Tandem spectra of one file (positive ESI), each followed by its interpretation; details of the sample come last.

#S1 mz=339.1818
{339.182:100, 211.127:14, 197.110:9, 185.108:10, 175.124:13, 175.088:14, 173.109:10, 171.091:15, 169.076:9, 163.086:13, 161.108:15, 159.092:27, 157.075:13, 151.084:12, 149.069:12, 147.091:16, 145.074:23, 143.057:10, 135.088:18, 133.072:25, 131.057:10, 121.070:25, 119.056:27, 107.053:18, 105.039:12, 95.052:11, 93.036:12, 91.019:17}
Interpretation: Ion formula probably C18H27O6+. May be an in-source fragment. Some main peaks are unassigned, so the spectrum may be mixed. RT = 264 s

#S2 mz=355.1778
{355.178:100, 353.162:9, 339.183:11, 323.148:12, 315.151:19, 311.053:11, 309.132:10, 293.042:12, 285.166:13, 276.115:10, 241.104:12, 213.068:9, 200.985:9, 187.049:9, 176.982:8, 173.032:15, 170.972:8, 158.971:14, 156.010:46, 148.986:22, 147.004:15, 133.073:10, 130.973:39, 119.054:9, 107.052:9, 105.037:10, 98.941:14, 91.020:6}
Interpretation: Reads as calcium adduct ion (CaC15H32O5Na+). Confidence 0.51. RT = 255 s

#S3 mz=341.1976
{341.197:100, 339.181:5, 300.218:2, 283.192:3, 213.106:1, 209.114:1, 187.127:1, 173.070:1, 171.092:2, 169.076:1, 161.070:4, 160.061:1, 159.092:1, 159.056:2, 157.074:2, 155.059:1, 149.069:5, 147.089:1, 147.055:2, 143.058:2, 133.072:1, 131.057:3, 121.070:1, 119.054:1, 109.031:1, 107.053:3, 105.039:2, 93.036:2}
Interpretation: No annotation. RT = 254 s

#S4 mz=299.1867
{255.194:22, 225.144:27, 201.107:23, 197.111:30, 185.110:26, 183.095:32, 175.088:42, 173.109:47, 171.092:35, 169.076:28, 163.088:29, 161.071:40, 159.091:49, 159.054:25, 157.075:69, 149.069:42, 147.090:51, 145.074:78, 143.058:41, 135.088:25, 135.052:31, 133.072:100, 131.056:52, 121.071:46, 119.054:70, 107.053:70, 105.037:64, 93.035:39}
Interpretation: Low-mass fragments fit 169.076 C11H9N2+. RT = 258 s

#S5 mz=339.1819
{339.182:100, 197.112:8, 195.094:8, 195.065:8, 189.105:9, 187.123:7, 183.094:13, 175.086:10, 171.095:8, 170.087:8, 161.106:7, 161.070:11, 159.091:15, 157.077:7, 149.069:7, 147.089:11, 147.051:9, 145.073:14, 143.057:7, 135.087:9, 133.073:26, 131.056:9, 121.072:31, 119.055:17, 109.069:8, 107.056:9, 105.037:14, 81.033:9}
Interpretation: Low-mass fragments fit 81.033 C5H5O+. RT = 263 s

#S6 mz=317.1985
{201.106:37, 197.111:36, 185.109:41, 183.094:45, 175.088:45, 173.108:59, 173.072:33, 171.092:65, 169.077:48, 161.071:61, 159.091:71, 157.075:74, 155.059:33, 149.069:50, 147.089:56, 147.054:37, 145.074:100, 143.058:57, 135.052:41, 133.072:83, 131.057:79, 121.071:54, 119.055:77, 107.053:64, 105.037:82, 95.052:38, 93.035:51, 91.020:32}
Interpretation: Unknown. RT = 262 s

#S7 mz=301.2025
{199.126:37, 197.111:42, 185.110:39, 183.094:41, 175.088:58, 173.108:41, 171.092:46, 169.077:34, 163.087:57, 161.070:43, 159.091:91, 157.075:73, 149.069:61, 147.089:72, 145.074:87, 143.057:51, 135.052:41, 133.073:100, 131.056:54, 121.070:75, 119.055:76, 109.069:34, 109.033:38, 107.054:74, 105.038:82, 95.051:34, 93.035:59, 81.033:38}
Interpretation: Low-mass fragments fit 81.033 C5H5O+. RT = 259 s

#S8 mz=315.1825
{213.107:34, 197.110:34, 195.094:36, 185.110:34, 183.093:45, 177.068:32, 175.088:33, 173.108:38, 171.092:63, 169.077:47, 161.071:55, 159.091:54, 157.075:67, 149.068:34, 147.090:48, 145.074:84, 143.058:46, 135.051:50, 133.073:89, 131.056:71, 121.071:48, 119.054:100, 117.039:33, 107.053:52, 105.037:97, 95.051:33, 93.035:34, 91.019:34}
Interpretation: Not annotated. RT = 257 s

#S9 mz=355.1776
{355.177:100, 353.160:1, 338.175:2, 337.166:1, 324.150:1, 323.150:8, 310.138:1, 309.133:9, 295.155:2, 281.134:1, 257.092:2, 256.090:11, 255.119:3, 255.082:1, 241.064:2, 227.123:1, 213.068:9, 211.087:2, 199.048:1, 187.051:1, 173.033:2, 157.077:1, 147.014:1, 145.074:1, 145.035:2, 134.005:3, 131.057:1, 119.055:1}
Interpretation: Losses from the precursor: H2O to 337.166, CH4O to 323.150, C2H4O2 to 295.155. RT = 260 s

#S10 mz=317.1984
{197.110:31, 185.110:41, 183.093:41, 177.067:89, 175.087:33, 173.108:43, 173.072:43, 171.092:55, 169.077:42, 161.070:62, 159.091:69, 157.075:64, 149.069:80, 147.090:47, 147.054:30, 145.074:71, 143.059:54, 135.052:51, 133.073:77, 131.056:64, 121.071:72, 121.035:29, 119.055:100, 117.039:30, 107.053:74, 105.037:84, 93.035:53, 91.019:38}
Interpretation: Low-mass fragments fit 169.077 C11H9N2+, 161.070 C9H9N2O+. RT = 253 s

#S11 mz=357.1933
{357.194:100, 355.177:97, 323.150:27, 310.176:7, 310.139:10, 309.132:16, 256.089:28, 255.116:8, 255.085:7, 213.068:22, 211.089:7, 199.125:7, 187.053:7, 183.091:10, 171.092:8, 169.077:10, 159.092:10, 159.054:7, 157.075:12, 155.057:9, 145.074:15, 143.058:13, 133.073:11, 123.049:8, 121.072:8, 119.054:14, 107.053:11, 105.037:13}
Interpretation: Low-mass fragments fit 169.077 C11H9N2+. Ranked ion formulas (unconfirmed): C19H25N4O3+, score 0.13. RT = 259 s

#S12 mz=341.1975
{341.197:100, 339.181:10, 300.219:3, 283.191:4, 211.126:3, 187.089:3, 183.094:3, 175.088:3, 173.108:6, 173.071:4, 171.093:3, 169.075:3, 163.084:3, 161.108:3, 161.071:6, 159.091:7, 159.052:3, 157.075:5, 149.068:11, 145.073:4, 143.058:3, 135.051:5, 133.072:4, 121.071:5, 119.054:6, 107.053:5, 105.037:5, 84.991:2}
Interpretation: No annotation. RT = 256 s

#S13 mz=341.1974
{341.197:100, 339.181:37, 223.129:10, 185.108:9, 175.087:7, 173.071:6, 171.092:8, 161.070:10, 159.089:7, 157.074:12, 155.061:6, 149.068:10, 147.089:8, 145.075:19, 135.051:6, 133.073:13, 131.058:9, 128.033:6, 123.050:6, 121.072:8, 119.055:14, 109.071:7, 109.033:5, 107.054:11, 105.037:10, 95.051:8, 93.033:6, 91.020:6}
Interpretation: No confident match or formula. RT = 265 s

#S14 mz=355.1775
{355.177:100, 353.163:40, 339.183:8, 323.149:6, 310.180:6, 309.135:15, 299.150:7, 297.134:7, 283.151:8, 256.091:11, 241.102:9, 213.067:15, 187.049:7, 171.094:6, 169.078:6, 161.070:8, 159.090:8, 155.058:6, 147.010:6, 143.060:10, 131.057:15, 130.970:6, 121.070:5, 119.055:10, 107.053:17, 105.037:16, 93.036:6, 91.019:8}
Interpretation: Losses from the precursor: C2H6O to 309.135. RT = 257 s

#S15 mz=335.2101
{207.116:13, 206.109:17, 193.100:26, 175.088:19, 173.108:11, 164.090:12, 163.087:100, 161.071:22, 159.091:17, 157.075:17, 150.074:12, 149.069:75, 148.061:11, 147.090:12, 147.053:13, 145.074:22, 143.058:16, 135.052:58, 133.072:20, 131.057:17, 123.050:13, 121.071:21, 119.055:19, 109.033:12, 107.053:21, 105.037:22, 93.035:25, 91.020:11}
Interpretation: Not annotated. RT = 258 s

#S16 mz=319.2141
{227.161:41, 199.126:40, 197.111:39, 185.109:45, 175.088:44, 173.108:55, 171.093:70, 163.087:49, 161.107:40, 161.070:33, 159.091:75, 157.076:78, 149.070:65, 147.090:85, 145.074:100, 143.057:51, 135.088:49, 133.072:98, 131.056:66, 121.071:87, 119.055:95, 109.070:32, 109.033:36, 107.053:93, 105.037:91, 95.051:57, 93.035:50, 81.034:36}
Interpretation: Low-mass fragments fit 161.107 C10H13N2+, 157.076 C10H9N2+, 81.034 C5H5O+. RT = 261 s

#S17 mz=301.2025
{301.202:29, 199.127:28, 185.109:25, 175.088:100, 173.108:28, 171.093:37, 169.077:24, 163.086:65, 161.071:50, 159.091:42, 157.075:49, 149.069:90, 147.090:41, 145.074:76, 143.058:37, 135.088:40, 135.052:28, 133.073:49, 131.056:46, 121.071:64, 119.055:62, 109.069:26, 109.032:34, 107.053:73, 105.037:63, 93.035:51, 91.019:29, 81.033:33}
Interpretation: Low-mass fragments fit 81.033 C5H5O+. RT = 252 s

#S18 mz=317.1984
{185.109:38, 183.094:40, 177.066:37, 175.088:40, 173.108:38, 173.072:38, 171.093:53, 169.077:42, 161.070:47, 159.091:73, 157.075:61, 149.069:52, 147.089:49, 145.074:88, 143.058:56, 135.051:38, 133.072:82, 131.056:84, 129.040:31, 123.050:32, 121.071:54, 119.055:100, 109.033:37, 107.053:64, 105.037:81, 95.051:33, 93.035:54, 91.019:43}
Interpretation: Not annotated. RT = 256 s

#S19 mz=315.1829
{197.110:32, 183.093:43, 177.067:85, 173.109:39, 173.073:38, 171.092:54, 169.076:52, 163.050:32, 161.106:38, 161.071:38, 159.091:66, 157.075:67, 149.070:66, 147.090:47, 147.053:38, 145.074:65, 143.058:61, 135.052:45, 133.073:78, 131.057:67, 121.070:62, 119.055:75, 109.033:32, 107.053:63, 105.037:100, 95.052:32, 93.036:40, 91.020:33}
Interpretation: Unknown. RT = 254 s

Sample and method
Organism or sample type: Sarcophyton glaucum
Instrument: maXis
Latitude and longitude as deposited: 7.08 N, 134.26 E
Strain: S. glaucum clade D
Method: C18 reverse phase, ESI positive, maXis
Setting: Turtle Cove
Material: soft coral crude extract
Extract: dichloromethane-methanol (1:1)
Study: Sarcophyton coral samples from Palau
Tags: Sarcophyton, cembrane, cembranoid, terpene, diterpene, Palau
